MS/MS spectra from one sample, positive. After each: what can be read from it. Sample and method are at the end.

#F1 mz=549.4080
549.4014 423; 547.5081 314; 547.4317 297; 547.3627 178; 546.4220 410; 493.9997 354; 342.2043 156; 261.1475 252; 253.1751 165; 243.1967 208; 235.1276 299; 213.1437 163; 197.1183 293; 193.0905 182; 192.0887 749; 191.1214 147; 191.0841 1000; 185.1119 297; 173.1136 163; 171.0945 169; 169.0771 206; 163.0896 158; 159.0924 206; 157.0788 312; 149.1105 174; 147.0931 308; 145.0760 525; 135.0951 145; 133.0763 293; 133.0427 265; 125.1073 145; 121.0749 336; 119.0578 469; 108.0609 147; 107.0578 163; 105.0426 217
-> Low-mass fragments fit 145.0760 C9H9N2+, 133.0763 C8H9N2+, 125.1073 C7H13N2+. Observed at 7.2 min.

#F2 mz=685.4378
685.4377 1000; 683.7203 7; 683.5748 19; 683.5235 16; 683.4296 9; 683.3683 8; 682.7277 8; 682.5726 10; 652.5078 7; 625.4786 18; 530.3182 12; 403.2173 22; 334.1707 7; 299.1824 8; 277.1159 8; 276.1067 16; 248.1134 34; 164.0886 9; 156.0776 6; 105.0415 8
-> The ion is C42H63NaO4P+. This ion alone may not settle the call. Observed at 7.9 min.

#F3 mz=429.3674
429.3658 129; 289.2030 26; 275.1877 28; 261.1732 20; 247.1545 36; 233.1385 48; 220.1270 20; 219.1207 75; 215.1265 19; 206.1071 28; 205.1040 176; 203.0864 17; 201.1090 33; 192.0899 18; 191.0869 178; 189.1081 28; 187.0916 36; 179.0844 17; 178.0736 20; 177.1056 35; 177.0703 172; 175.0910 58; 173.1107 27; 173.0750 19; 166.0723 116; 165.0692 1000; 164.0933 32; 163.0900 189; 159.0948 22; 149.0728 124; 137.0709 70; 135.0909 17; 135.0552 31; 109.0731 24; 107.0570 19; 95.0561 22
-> Low-mass fragments fit 137.0709 C7H9N2O+. Ranked ion formulas (unconfirmed): C20H45N8O2+ (46% of fragment height). Observed at 6.8 min.

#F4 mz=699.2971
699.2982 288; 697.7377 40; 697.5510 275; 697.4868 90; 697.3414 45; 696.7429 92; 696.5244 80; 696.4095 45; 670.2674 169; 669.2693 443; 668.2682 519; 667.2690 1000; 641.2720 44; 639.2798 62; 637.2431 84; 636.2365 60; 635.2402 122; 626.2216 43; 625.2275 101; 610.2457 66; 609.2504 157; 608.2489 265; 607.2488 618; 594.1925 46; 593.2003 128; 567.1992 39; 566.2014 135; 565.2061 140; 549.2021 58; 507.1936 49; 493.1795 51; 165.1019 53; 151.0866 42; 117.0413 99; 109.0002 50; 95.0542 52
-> Mass differences fit CH4O to 667.2690. Low-mass fragments fit 165.1019 C9H13N2O+. Observed at 6.9 min.

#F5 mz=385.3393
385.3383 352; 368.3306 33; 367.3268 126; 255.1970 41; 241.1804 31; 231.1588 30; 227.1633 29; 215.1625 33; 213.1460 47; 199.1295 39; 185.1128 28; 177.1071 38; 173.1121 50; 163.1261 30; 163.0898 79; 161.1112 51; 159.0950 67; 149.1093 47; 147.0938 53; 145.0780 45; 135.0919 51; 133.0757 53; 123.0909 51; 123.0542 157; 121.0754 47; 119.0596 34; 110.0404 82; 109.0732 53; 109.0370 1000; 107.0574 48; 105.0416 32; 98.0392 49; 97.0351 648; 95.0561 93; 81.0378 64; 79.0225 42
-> Low-mass fragments fit 135.0919 C8H11N2+, 133.0757 C8H9N2+. Observed at 7.0 min.

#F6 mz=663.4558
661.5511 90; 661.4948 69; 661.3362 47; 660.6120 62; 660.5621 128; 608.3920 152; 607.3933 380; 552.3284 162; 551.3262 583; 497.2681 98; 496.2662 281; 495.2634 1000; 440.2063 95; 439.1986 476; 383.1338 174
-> The ion is C42H64O4P+. Observed at 7.9 min.

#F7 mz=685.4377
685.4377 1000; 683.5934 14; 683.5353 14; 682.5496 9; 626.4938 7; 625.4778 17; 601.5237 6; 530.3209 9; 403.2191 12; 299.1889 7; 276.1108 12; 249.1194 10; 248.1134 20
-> The ion is C42H63NaO4P+. This ion alone may not settle the call. Observed at 7.9 min.

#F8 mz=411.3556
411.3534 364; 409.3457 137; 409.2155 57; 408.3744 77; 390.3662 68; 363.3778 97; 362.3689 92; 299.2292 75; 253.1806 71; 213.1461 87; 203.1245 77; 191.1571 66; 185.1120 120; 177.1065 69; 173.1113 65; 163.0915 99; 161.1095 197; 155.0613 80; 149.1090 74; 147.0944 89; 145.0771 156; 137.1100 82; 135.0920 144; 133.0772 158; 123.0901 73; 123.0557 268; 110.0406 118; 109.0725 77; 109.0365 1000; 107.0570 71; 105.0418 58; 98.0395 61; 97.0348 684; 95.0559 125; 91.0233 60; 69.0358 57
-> Low-mass fragments fit 135.0920 C8H11N2+, 123.0557 C6H7N2O+. Observed at 7.0 min.

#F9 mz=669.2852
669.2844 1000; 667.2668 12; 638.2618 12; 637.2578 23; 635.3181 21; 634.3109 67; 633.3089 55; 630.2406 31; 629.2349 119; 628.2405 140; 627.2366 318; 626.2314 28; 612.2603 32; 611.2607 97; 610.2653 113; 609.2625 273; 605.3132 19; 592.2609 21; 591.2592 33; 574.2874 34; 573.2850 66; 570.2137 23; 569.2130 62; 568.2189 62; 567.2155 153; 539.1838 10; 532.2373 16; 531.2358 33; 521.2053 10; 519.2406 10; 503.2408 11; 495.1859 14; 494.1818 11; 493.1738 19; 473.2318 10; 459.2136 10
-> Mass differences fit HCl to 633.3089, C3H6 to 627.2366, C2H4O2 to 609.2625. Observed at 6.8 min.

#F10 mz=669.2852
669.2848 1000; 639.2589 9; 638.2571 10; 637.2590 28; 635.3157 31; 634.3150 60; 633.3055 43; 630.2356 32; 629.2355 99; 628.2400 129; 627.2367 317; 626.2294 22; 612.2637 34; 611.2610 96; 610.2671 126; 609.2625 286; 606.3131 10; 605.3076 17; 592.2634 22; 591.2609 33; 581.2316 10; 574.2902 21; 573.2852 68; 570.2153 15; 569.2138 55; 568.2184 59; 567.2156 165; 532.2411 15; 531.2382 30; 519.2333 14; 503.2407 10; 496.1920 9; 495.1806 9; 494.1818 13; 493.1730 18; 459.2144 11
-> Mass differences fit HCl to 633.3055, C3H6 to 627.2367, C2H4O2 to 609.2625. Observed at 6.9 min.

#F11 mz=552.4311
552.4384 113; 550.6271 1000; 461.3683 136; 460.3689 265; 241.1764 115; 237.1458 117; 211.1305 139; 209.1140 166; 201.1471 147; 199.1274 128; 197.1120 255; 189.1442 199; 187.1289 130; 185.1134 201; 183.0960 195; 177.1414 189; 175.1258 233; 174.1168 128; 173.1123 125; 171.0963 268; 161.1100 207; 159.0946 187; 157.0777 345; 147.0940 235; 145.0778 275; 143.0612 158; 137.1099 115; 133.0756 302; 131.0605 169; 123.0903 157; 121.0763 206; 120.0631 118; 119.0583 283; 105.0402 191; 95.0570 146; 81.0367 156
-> Mass differences fit C3H9NO2 to 461.3683. Low-mass fragments fit 133.0756 C8H9N2+, 131.0605 C8H7N2+, 121.0763 C7H9N2+. Observed at 7.5 min.

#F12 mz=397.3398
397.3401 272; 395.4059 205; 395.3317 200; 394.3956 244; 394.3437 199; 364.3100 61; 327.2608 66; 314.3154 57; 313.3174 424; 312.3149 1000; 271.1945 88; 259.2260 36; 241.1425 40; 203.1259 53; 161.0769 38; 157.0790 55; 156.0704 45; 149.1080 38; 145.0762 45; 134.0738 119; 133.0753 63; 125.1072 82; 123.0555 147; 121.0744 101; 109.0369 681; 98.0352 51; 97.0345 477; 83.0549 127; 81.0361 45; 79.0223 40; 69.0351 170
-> Low-mass fragments fit 125.1072 C7H13N2+, 123.0555 C6H7N2O+. Observed at 6.9 min.

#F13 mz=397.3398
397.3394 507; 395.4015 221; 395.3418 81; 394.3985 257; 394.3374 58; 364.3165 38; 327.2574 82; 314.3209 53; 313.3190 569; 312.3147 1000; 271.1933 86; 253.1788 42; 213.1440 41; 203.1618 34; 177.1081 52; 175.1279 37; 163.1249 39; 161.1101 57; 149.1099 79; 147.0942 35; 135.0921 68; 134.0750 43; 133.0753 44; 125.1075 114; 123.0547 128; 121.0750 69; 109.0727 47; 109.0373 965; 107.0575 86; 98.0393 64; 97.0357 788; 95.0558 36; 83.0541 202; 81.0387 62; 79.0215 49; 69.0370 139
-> Low-mass fragments fit 135.0921 C8H11N2+, 125.1075 C7H13N2+. Observed at 7.0 min.

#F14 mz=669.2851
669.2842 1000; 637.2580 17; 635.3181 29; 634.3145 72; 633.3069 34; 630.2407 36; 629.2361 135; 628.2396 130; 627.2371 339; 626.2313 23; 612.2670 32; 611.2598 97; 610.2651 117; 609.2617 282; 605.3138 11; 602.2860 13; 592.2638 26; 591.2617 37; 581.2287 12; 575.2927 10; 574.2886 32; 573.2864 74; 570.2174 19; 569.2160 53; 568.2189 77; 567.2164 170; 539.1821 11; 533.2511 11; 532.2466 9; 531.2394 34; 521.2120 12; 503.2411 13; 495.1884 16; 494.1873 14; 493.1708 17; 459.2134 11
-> Mass differences fit HCl to 633.3069, C3H6 to 627.2371, C2H4O2 to 609.2617. Observed at 6.8 min.

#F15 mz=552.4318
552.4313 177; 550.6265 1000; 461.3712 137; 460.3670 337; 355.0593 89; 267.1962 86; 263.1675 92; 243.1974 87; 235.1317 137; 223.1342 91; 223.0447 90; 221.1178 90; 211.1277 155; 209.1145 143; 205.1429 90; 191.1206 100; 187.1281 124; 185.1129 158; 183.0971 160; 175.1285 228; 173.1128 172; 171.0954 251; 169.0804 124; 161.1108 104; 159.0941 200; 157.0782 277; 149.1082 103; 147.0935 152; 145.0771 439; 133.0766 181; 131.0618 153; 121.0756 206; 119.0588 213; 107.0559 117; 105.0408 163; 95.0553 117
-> Low-mass fragments fit 133.0766 C8H9N2+, 121.0756 C7H9N2+. Observed at 7.5 min.

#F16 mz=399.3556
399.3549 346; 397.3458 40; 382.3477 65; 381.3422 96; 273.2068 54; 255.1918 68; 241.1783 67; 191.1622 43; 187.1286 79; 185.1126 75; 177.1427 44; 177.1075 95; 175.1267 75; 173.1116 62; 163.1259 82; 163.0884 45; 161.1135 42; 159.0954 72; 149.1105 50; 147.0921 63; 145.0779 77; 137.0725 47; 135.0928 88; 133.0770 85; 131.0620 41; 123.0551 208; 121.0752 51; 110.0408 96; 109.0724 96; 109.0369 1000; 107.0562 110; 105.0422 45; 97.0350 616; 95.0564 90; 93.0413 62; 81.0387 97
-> Low-mass fragments fit 147.0921 C9H11N2+, 123.0551 C6H7N2O+. Observed at 7.2 min.

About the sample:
Sample origin: Moorena bouillonii
Instrument: impact HD
Extract: dichloromethane-methanol (2:1)
Setting: Guam
Latitude and longitude as deposited: 13.27 N, 144.66 E
Shrimp association: shrimp
Material: cyanobacterial biomass
Project: Moorena bouillonii extracts
Keywords: Cyanobacterium, Moorena bouillonii
MassIVE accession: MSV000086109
